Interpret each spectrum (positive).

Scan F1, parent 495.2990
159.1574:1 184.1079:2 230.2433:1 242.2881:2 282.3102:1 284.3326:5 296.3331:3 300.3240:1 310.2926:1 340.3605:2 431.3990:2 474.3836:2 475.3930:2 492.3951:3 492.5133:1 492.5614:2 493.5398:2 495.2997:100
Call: Composition C29H45NaO3P+; not identified further. Another ion of the same compound would help confirm this. Retention 8.4 min.

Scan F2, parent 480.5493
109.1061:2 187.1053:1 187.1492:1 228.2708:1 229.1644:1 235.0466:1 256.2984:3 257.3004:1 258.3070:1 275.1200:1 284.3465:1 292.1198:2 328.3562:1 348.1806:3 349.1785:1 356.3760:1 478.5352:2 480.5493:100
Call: Tentative composition C33H70N+. Retention 8.5 min.

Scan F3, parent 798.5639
184.0746:94[C5H15NO4P+] 185.0764:5 254.2830:9 291.1141:6[C16H20O3P+] 298.3073:4 338.3430:1 340.3208:12[C21H42NO2+] 340.3937:100[C23H50N+] 341.3968:28 342.3960:3 347.1770:31[C20H28O3P+] 348.1798:11 403.2412:18 404.2402:7 459.2969:5 460.2998:3 796.5921:3 798.5605:4[precursor]
Call: Likely the lipid PC 36:4;O (C44H80NO9P, [M+H]+). Retention 8.5 min.

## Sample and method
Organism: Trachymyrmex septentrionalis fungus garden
Mass spectrometer: maXis
Method: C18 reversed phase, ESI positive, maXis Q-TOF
Extract: dichloromethane:methanol 2:1
Material: fungus garden
Study: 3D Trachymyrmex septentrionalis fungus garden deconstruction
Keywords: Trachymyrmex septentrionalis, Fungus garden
